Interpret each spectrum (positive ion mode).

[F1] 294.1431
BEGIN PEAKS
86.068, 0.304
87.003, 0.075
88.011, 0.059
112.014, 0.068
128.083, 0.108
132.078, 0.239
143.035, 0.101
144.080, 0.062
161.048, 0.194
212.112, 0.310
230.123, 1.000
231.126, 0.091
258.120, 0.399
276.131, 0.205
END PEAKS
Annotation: Losses from the precursor: H2O to 276.131. Low-mass fragments fit 144.080 C10H10N+. Retention time: 0.4 min.

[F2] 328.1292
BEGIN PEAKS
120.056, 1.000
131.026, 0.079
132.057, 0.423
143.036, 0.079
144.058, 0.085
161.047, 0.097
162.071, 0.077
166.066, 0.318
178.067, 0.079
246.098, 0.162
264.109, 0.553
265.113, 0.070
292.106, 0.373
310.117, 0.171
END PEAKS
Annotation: Losses from the precursor: H2O to 310.117. Low-mass fragments fit 166.066 C12H8N+. Retention time: 0.6 min.

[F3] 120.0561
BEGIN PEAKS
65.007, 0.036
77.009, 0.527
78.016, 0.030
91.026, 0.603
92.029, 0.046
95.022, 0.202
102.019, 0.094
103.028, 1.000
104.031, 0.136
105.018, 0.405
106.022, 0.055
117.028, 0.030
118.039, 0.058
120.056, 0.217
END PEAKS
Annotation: No confident match or formula. Retention time: 0.6 min.

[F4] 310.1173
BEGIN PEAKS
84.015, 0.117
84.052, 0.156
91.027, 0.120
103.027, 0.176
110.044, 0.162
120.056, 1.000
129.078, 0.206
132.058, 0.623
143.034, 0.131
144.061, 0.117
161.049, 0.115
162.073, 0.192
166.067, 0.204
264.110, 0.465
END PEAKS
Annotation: Formula candidates: C10H21N3O6P+ (55% of fragment height). Retention time: 0.6 min.

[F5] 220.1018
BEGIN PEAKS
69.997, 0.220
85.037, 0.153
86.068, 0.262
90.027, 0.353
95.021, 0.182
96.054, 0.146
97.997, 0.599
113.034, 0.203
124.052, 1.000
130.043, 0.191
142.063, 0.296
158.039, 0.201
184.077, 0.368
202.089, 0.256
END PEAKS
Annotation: Low-mass fragments fit 113.034 C4H5N2O2+. Retention time: 0.7 min.

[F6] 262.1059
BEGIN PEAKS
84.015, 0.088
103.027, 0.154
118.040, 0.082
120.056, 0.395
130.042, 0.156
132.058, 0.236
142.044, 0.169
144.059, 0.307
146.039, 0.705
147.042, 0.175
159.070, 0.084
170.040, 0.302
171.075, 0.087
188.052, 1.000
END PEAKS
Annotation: Best ion formula, uncertain: C10H12N7O2+. Much of the strong signal is not assigned to this ion. Retention time: 1.7 min.

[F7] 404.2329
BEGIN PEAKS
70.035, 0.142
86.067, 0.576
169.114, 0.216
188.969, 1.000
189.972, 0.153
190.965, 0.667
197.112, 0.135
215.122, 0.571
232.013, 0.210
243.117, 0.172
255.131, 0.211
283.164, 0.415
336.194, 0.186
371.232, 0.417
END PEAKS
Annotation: Unknown. Retention time: 2.7 min.

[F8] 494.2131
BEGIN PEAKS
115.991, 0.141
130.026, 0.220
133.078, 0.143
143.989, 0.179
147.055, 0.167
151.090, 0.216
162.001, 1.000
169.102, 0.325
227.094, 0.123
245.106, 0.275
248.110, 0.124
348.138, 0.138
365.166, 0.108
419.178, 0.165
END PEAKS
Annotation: Losses from the precursor: C2H5NO2 to 419.178. Low-mass fragments fit 169.102 C13H13+. Retention time: 2.7 min.

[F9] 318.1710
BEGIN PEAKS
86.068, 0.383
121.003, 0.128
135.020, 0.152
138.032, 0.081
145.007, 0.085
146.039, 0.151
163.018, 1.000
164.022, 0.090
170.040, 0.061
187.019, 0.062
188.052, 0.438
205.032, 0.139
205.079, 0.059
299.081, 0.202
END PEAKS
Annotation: Best ion formula, uncertain: C18H24NO4+. A better scan would help confirm this. Much of the strong signal is not assigned to this ion. Retention time: 2.8 min.

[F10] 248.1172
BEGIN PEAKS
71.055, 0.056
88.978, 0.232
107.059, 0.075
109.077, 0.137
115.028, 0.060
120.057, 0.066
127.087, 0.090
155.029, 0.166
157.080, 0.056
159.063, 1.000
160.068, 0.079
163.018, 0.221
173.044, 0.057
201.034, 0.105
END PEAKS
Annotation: Low-mass fragments fit 127.087 C6H11N2O+, 109.077 C6H9N2+. Retention time: 3.0 min.

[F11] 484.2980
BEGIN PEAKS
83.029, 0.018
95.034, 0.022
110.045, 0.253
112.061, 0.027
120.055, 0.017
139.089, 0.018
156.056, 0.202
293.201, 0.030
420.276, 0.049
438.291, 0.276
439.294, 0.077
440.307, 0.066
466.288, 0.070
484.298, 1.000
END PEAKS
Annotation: Losses from the precursor: H2O to 466.288, CO2 to 440.307, CH2O2 to 438.291. Low-mass fragments fit 156.056 C9H6N3+. Retention time: 3.2 min.

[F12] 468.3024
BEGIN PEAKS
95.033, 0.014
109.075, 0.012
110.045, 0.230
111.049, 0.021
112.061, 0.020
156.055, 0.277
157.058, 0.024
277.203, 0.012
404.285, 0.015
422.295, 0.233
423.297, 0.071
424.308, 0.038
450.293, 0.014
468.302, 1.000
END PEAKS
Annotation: Losses from the precursor: CH2O2 to 422.295. Low-mass fragments fit 156.055 C9H6N3+. Retention time: 3.4 min.

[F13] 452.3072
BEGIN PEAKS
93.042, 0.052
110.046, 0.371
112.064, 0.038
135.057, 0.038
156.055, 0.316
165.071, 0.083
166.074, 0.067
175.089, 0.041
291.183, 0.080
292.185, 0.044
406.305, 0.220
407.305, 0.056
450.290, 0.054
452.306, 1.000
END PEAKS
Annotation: Low-mass fragments fit 156.055 C9H6N3+. Retention time: 3.6 min.

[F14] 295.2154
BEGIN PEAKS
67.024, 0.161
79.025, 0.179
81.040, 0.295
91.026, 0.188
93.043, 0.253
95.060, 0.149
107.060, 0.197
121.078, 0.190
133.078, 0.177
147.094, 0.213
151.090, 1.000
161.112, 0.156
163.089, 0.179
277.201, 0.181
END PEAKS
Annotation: Low-mass fragments fit 107.060 C6H7N2+, 95.060 C5H7N2+. Retention time: 3.8 min.

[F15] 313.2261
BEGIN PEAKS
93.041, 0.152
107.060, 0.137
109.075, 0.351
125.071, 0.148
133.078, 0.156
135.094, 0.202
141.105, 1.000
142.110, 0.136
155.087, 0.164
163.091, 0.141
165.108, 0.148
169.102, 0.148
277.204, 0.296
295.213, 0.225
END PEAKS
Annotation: Losses from the precursor: 2 H2O to 277.204. Low-mass fragments fit 169.102 C13H13+, 125.071 C6H9N2O+, 109.075 C6H9N2+, 107.060 C6H7N2+. Retention time: 4.1 min.

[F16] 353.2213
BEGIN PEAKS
105.044, 0.009 = C6H5N2+
107.059, 0.009
156.053, 0.010
171.012, 0.009
207.086, 0.010
229.907, 0.010
239.141, 0.009 = C15H20NaO+
243.077, 0.011
247.921, 0.010
261.092, 0.012
273.091, 0.014
335.210, 0.175 = C20H28N2NaO+ loss of H2O
351.209, 0.040
353.221, 1.000 = C20H30N2NaO2+ (precursor)
END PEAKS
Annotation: Best ion formula, uncertain: C20H30N2NaO2+. Estimated probability 0.70. Retention time: 4.1 min.
Ranked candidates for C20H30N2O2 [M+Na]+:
- C#CCNC(=O)CC1CC(C(C)C)C(CNC(=O)C2CC2)C=C1C, p=0.11
- other, p=0.89

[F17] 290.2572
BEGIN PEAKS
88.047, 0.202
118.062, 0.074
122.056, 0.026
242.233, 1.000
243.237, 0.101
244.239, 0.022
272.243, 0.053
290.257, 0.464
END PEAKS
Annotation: Not annotated. Retention time: 4.2 min.

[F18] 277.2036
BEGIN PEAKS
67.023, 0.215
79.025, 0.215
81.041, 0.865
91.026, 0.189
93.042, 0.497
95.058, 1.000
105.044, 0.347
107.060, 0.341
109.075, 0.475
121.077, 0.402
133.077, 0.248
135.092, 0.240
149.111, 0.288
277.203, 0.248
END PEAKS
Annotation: Low-mass fragments fit 107.060 C6H7N2+. Retention time: 4.5 min.

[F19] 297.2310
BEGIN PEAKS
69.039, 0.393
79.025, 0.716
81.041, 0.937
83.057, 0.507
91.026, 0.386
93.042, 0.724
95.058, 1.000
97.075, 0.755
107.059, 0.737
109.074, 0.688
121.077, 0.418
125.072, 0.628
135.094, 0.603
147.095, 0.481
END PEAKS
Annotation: Unknown. Retention time: 4.5 min.

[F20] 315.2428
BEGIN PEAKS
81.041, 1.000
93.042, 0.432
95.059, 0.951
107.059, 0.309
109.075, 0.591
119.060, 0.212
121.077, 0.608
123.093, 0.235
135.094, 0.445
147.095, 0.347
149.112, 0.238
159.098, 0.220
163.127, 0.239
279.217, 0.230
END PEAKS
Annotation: Low-mass fragments fit 119.060 C7H7N2+, 109.075 C6H9N2+. Retention time: 4.5 min.

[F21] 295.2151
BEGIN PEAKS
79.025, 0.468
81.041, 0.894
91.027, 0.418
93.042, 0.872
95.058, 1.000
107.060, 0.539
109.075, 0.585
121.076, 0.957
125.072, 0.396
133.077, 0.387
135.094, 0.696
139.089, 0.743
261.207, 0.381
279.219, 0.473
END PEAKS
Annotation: Low-mass fragments fit 121.076 C7H9N2+, 107.060 C6H7N2+. Retention time: 4.6 min.

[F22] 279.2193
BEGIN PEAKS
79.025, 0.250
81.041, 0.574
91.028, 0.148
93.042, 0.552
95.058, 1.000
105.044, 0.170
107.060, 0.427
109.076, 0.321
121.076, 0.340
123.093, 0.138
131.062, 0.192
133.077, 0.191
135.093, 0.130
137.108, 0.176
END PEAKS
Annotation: Low-mass fragments fit 137.108 C8H13N2+, 121.076 C7H9N2+, 109.076 C6H9N2+, 107.060 C6H7N2+, 105.044 C6H5N2+. Retention time: 4.6 min.

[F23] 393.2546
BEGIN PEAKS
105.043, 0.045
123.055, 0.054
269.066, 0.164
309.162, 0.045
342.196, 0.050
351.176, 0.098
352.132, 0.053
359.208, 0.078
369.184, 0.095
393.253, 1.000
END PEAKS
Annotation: Best ion formula, uncertain: C25H33N2O2+. Retention time: 4.8 min.

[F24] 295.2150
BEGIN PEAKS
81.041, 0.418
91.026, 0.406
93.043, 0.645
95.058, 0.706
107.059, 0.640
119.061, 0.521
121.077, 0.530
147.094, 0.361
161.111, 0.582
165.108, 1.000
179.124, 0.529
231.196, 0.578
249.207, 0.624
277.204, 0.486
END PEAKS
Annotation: Losses from the precursor: H2O to 277.204. Low-mass fragments fit 119.061 C7H7N2+. Retention time: 5.0 min.

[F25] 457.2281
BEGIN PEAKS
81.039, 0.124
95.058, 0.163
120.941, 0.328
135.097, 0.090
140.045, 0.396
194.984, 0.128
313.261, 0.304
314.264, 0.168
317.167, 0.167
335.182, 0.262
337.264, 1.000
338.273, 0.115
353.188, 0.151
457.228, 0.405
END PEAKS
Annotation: Low-mass fragments fit 140.045 C5H6N3O2+. Retention time: 5.0 min.

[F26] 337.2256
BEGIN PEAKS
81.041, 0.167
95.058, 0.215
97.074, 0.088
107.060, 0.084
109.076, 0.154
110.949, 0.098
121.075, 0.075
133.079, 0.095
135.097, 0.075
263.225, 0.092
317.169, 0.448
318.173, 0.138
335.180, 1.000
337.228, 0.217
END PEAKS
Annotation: Low-mass fragments fit 109.076 C6H9N2+, 107.060 C6H7N2+. Retention time: 5.1 min.

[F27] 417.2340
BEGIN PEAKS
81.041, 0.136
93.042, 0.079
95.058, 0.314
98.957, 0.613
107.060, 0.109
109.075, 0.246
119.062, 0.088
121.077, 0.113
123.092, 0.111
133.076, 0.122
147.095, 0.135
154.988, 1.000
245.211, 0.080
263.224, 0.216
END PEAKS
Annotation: Low-mass fragments fit 133.076 C8H9N2+, 123.092 C7H11N2+, 109.075 C6H9N2+, 107.060 C6H7N2+. Retention time: 5.1 min.

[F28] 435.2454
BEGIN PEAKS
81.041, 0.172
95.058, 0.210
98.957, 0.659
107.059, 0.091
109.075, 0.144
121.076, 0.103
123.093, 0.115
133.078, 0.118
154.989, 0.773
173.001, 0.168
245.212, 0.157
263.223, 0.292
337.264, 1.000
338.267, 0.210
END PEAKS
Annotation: Low-mass fragments fit 121.076 C7H9N2+, 109.075 C6H9N2+. Retention time: 5.1 min.

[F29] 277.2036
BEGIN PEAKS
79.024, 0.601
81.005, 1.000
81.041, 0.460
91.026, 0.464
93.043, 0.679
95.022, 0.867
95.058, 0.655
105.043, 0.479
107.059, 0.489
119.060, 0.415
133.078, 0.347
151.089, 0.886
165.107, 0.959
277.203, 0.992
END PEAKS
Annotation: Low-mass fragments fit 119.060 C7H7N2+. Retention time: 5.2 min.

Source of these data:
Study organism: Several mushrooms species
Instrument: impact HD
Study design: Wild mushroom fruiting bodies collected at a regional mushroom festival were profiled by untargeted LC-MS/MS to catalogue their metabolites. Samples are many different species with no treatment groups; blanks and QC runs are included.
This injection: material: mushroom fruiting body tissue; extract: methanol; setting: wild collected, mushroom festival, rural
Study: Mount Pisgah Mushrooms 2019 Samples
Accession: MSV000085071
